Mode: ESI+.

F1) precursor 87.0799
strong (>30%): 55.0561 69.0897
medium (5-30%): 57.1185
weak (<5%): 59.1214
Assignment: The ion is C5H11O+. This scan alone may not settle the call. Much of the strong signal is not assigned to this ion. Elutes at 833 s.

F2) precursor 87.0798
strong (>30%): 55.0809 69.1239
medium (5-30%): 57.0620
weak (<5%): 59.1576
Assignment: Best ion formula, uncertain: C5H11O+. This scan alone may not settle the call. Much of the strong signal is not assigned to this ion. Elutes at 826 s.

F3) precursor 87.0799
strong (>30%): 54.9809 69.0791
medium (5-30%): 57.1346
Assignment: The ion is C5H11O+. This scan alone may not settle the call. Much of the strong signal is not assigned to this ion. Elutes at 834 s.

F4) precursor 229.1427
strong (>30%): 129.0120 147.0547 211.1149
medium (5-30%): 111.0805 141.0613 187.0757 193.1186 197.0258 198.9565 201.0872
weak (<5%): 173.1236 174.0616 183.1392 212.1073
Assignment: The ion is C12H21O4+. This scan alone may not settle the call. Much of the strong signal is not assigned to this ion. Elutes at 841 s.

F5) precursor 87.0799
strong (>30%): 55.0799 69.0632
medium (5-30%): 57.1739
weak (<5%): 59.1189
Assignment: The ion is C5H11O+. This scan alone may not settle the call. Much of the strong signal is not assigned to this ion. Elutes at 828 s.

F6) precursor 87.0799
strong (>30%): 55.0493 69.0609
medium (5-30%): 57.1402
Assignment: Best ion formula, uncertain: C5H11O+. This scan alone may not settle the call. Much of the strong signal is not assigned to this ion. Elutes at 832 s.

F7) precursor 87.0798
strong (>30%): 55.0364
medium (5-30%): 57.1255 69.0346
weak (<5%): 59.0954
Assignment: Best ion formula, uncertain: C5H11O+. This scan alone may not settle the call. Much of the strong signal is not assigned to this ion. Elutes at 816 s.

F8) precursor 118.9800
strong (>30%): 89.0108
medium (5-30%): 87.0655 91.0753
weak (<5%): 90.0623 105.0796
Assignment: Likely inorganic or metal-containing ion. This scan alone may not settle the call. Estimated probability 0.78. Elutes at 833 s.

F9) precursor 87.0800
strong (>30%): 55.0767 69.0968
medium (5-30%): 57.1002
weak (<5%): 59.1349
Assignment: Best ion formula, uncertain: C5H11O+. This scan alone may not settle the call. Much of the strong signal is not assigned to this ion. Elutes at 837 s.

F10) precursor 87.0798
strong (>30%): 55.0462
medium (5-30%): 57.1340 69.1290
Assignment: Best ion formula, uncertain: C5H11O+. This scan alone may not settle the call. Much of the strong signal is not assigned to this ion. Elutes at 815 s.

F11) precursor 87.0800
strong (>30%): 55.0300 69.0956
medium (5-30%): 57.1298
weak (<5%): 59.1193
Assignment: The ion is C5H11O+. This scan alone may not settle the call. Much of the strong signal is not assigned to this ion. Elutes at 846 s.

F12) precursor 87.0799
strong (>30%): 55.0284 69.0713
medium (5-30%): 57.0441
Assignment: The ion is C5H11O+. This scan alone may not settle the call. Much of the strong signal is not assigned to this ion. Elutes at 836 s.

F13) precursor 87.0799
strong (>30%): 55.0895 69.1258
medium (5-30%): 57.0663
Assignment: The ion is C5H11O+. This scan alone may not settle the call. Much of the strong signal is not assigned to this ion. Elutes at 829 s.

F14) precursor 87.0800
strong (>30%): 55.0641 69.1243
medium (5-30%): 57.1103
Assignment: Best ion formula, uncertain: C5H11O+. This scan alone may not settle the call. Much of the strong signal is not assigned to this ion. Elutes at 839 s.

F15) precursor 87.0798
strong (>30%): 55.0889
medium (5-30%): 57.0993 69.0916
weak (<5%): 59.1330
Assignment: Best ion formula, uncertain: C5H11O+. This scan alone may not settle the call. Much of the strong signal is not assigned to this ion. Elutes at 819 s.

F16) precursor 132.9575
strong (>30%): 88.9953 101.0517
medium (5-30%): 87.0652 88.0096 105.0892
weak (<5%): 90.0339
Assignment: Likely inorganic or metal-containing ion. This scan alone may not settle the call. Estimated probability 0.66. Elutes at 830 s.

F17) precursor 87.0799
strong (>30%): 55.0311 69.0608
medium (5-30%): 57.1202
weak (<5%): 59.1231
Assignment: The ion is C5H11O+. This scan alone may not settle the call. Much of the strong signal is not assigned to this ion. Elutes at 827 s.

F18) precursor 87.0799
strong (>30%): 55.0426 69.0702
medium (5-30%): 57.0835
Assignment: The ion is C5H11O+. This scan alone may not settle the call. Much of the strong signal is not assigned to this ion. Elutes at 821 s.

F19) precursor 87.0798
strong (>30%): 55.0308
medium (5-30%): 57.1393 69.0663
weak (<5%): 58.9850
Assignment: The ion is C5H11O+. This scan alone may not settle the call. Much of the strong signal is not assigned to this ion. Elutes at 824 s.

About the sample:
Sample origin: Homo sapiens
MS platform: LTQ Orbitrap Velos (Thermo Scientific)
Study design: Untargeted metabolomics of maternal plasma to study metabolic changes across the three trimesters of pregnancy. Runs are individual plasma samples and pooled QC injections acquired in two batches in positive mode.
Material: maternal plasma
Dataset: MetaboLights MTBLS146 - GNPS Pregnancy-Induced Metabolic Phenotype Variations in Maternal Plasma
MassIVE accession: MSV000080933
